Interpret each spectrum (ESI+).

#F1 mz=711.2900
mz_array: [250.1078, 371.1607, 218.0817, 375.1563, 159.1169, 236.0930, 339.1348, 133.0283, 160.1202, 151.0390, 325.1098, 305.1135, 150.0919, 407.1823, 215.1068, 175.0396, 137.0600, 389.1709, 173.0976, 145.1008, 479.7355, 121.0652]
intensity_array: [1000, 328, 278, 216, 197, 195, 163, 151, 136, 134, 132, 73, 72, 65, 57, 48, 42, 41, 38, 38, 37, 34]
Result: By mass alone: 159.1169 C12H15+, 150.0919 C9H12NO+. Formula: undetermined. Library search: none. Retention time: 190 s.

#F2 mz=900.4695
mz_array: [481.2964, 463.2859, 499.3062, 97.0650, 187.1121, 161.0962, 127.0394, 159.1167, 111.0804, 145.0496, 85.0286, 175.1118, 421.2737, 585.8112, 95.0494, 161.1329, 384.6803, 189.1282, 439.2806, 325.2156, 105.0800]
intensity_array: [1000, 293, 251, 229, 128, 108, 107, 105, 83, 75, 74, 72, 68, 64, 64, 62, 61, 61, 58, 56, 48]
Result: By mass alone: 161.1329 C12H17+, 159.1167 C12H15+, 145.0496 C6H9O4+, 127.0394 C6H7O3+, 111.0804 C7H11O+, 97.0650 C6H9O+, 95.0494 C6H7O+, 85.0286 C4H5O2+. Formula: undetermined. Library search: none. Retention time: 216 s.

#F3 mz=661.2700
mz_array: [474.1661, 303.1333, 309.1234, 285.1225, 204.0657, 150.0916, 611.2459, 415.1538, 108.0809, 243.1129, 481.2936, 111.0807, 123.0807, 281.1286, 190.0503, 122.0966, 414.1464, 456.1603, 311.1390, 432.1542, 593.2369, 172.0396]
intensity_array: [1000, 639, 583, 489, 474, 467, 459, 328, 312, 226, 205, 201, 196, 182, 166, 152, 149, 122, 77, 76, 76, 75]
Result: By mass alone: 150.0916 C9H12NO+, 123.0807 C8H11O+, 122.0966 C8H12N+, 111.0807 C7H11O+, 108.0809 C7H10N+. Formula candidates: C35H41N4O7S+ 0.12. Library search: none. Retention time: 223 s.

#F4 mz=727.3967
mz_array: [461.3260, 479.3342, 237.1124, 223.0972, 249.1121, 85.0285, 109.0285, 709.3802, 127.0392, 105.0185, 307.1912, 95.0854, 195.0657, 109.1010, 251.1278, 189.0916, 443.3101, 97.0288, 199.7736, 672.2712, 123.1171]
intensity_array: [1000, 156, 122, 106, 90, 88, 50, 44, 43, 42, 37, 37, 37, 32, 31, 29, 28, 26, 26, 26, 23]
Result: By mass alone: 85.0285 C4H5O2+. Formula candidates: C43H55N2O8+ 0.18. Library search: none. Retention time: 232 s.

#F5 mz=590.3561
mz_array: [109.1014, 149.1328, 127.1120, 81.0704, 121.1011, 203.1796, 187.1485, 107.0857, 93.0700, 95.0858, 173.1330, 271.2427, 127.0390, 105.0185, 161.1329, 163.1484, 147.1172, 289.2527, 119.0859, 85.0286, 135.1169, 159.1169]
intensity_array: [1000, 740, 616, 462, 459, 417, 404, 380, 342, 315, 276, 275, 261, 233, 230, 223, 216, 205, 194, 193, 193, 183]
annotation: ["C8H13+", "C11H17+", "C8H15O+", "C6H9+", "C9H13+", "C15H23+", "C14H19+", "C8H11+", "C7H9+", "C7H11+", "C13H17+", "C20H31+", "C6H7O3+", "C3H5O4+", "C12H17+", "C12H19+", "C11H15+", "C20H33O+", "C9H11+", "C4H5O2+", "C10H15+", "C12H15+"]
Result: Likely formula C29H48O11 ([M+NH4]+, ion C29H52NO11+). Retention time: 241 s.

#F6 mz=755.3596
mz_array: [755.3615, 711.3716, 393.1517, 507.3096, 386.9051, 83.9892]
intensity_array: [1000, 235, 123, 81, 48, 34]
annotation: ["C39H56NaO13+ precursor", "C38H56NaO11+ loss of CO2", "C18H26NaO8+", null, null, null]
Result: Likely formula C39H56O13 ([M+Na]+, ion C39H56NaO13+). A better scan would help confirm this. Retention time: 258 s.

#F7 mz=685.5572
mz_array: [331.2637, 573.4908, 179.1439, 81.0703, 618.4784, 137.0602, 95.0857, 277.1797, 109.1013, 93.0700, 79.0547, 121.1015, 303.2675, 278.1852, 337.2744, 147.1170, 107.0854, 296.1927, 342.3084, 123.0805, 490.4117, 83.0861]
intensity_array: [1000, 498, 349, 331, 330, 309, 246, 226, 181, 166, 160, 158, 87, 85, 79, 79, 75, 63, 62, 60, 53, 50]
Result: By mass alone: 147.1170 C11H15+, 137.0602 C8H9O2+, 123.0805 C8H11O+, 121.1015 C9H13+, 109.1013 C8H13+, 107.0854 C8H11+, 95.0857 C7H11+, 93.0700 C7H9+, 83.0861 C6H11+, 81.0703 C6H9+, 79.0547 C6H7+. Formula: undetermined. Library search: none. Retention time: 393 s.

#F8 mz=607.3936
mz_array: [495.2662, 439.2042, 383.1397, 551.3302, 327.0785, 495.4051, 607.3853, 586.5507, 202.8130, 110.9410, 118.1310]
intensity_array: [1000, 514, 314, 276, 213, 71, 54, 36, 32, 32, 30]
annotation: ["C30H40O4P+", "C26H32O4P+", "C22H24O4P+", "C34H48O4P+ loss of C4H8", "C18H16O4P+", null, "C38H56O4P+ precursor", null, null, null, null]
Result: Likely formula C38H55O4P ([M+H]+, ion C38H56O4P+). Retention time: 455 s.
Candidates for C38H55O4P [M+H]+, with the chance of each: CC(C)(C)c1ccc(OP(=O)(Oc2ccc(C(C)(C)C)cc2C(C)(C)C)Oc2ccc(C(C)(C)C)cc2C(C)(C)C)cc1 (in silico), p=16%; (2-tert-butylphenyl) bis(2,4-ditert-butylphenyl) phosphate, CC(C)(C)c1ccc(OP(=O)(Oc2ccccc2C(C)(C)C)Oc2ccc(C(C)(C)C)cc2C(C)(C)C)c(C(C)(C)C)c1, p=4%; none of these, p=80%

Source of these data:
Organism: Cucumis melo
Instrument: Q Exactive
Study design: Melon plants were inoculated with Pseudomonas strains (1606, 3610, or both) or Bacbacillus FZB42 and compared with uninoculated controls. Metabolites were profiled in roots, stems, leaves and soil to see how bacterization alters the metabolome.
Treatment: Pseudomonas 1606 and 3610 together
Material: leaf 5
Project: bacterized plants
